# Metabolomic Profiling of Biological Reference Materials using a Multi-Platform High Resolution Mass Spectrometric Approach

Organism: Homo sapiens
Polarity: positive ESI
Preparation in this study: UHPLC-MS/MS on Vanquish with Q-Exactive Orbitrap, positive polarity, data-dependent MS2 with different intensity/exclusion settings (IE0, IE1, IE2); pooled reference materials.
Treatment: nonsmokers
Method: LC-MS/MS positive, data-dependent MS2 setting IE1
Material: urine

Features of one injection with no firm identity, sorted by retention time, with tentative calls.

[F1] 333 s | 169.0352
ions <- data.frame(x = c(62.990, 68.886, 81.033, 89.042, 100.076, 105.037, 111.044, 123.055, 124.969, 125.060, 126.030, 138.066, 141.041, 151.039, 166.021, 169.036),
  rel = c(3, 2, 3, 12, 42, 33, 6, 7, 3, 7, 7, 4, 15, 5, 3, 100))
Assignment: Precursor loses CO to 141.041, HNCO to 126.030. Tentative composition C5H5N4O3+. The call may need more than this one scan.

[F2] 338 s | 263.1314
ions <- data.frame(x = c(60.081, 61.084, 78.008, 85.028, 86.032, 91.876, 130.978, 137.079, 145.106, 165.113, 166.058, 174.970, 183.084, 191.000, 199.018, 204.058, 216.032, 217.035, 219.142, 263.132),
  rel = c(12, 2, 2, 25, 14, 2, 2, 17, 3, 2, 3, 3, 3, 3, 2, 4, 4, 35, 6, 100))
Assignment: Precursor loses CO2 to 219.142, C3H9N to 204.058. Fragments with one fitting formula: 85.028 C4H5O2+, 60.081 C3H10N+.

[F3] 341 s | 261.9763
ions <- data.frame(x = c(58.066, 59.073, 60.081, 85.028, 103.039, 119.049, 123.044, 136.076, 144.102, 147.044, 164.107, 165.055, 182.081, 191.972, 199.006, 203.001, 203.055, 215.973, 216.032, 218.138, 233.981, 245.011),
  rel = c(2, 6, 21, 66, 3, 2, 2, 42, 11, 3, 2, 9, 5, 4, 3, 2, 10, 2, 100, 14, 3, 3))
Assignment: Fragments with one fitting formula: 60.081 C3H10N+.

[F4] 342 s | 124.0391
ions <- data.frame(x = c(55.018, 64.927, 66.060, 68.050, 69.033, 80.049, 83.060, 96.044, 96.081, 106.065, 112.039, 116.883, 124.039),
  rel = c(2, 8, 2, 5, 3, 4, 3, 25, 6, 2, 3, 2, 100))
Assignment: Precursor loses CO to 96.044, CO2 to 80.049. C6H6NO2+; most likely C6H5NO2 as [M+H]+. No structure assigned.

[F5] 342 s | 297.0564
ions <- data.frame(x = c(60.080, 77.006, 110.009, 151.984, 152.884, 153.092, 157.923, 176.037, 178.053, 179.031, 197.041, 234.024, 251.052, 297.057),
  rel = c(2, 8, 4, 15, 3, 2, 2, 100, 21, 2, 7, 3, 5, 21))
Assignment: C9H17N2O5S2+; most likely C9H16N2O5S2 as [M+H]+. No structure assigned. Likely class: Carboxylic acids and derivatives.
Ranked candidates for C9H16N2O5S2 [M+H]+: CCC(=O)NC(CSSCC(N)C(=O)O)C(=O)O (in silico): 0.11; CC(=O)COC(=O)C(N)CSSCC(N)C(=O)O: 0.09; none of these: 0.80

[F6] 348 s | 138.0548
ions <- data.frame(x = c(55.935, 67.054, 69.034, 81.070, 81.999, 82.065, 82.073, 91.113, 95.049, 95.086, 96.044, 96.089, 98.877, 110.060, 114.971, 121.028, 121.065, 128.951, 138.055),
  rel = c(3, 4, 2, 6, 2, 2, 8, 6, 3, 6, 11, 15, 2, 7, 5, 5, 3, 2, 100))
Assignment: Precursor loses NH3 to 121.028, CO to 110.060, C2H2O to 96.044, HNCO to 95.049. The ion is C7H8NO2+.

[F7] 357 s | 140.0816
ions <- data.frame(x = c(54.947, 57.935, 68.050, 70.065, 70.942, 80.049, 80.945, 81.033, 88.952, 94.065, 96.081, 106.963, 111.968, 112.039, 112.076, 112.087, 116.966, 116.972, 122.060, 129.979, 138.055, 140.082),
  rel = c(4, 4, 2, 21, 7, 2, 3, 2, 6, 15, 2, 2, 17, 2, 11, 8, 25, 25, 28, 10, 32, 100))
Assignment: Precursor loses CO to 112.087. Main product ions: 112.087 C5H10N3+, 70.065 C4H8N+, 68.050 C4H6N+. C6H10N3O+; most likely C6H9N3O as [M+H]+. No structure assigned.

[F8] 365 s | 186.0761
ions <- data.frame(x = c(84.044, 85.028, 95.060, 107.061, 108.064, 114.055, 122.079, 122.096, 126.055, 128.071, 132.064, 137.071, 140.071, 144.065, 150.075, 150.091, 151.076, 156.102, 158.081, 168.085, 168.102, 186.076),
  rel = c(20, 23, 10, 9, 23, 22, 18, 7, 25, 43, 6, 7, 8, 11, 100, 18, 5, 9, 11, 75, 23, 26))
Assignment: Precursor loses CO to 158.081, C2H2O to 144.065, C2H4O2 to 126.055. The ion is C8H12NO4+. A better scan would help confirm this.

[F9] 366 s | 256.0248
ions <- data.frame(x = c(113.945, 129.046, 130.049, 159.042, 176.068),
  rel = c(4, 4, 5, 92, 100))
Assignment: Precursor loses SO3 to 176.068. Main product ions: 176.068 C8H11NNaO2+, 159.042 C8H8NaO2+, 130.049 C5H8NO3+. Tentative composition C8H11NNaO5S+.

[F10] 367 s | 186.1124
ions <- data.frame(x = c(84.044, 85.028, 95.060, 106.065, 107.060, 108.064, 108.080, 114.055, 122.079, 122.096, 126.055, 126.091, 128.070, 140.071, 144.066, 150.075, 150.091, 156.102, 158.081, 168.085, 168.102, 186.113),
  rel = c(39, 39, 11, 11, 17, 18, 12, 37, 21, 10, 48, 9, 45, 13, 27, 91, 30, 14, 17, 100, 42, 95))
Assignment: Precursor loses H2O to 168.102, C2H4 to 158.081, 2 H2O to 150.091, C3H6 to 144.066. C9H16NO3+; most likely C9H15NO3 as [M+H]+. No structure assigned.

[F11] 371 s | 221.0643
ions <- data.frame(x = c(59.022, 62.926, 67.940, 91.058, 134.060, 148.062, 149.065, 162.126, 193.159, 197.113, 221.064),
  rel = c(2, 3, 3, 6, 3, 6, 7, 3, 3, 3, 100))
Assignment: The ion is C7H10N4NaO3+. Another ion of the same compound would help confirm this.

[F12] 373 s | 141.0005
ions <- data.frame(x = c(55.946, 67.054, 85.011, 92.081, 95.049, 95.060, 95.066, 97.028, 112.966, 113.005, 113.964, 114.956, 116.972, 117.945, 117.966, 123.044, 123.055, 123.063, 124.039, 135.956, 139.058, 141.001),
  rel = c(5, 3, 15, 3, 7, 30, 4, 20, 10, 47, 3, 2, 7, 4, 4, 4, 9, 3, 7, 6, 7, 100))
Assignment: Precursor loses CO to 113.005. Fragments: 113.005 C5H5OS+, 97.028 C5H5O2+, 85.011 C4H5S+. Tentative composition C6H5O2S+.

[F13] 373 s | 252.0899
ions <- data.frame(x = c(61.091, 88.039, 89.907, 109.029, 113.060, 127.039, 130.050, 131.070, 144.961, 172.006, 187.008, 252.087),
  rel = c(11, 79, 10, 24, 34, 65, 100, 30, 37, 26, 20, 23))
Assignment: Peaks explained: 130.050 C5H8NO3+, 88.039 C3H6NO2+. C9H18NO5S+; most likely C9H17NO5S as [M+H]+. No structure assigned. Likely class: Carboxylic acids and derivatives.

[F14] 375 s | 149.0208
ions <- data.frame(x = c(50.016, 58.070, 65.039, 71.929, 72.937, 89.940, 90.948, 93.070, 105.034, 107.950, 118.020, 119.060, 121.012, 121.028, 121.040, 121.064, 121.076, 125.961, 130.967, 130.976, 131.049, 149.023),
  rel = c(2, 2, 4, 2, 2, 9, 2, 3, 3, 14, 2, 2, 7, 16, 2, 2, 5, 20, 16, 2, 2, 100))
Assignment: Likely inorganic or metal-containing ion.

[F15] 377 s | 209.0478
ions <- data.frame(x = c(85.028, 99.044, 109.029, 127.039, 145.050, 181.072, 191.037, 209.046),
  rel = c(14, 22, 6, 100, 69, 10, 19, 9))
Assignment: Precursor loses H2O to 191.037. C7H13O5S+; most likely C7H12O5S as [M+H]+. No structure assigned.

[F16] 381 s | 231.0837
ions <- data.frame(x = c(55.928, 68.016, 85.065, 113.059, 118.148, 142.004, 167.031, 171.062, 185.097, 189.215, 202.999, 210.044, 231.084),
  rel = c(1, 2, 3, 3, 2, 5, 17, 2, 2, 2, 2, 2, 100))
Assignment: Precursor loses C2H4O2 to 171.062. Assigned ions: 113.059 C6H9O2+, 85.065 C5H9O+. Tentative composition C8H16NaO6+.

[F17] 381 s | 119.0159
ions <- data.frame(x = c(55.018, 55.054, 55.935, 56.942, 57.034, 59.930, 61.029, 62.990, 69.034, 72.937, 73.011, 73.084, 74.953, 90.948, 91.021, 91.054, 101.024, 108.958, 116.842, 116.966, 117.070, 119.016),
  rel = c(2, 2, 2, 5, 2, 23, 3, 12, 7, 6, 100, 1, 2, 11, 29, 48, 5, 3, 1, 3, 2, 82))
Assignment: Precursor loses CO to 91.021, CH2O2 to 73.011. Tentative composition C4H7O2S+.

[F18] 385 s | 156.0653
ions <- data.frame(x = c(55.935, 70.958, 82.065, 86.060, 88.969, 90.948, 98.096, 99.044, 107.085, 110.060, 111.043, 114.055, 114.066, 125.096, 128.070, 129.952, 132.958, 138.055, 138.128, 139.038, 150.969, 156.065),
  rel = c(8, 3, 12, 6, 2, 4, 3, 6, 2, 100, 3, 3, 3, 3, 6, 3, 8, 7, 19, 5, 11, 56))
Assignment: Precursor loses CH2O2 to 110.060, C2H2O3 to 82.065. The ion is C7H10NO3+. A better scan would help confirm this.

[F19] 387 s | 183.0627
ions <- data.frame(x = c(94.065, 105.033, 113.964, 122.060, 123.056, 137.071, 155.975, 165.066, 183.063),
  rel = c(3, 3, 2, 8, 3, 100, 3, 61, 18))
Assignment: Fragments with one fitting formula: 137.071 C7H9N2O+.

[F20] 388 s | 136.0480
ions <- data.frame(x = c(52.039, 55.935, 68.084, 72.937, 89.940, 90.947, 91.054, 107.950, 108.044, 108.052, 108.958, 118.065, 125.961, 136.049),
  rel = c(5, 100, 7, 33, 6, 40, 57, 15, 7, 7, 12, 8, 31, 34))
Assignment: Likely inorganic or metal-containing ion.

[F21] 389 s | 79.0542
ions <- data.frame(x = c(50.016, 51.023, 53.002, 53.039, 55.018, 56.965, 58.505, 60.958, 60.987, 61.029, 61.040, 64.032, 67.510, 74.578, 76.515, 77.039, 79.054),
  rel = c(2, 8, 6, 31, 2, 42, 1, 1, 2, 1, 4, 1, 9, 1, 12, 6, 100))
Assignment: Precursor loses C2H4 to 51.023. Assigned ions: 53.039 C4H5+, 51.023 C4H3+. The ion is C6H7+.

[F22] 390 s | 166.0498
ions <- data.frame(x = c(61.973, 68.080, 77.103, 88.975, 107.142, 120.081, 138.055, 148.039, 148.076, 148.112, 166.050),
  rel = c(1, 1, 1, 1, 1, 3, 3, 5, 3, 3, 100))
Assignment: Precursor loses H2O to 148.039, CO to 138.055. Tentative composition C8H8NO3+.
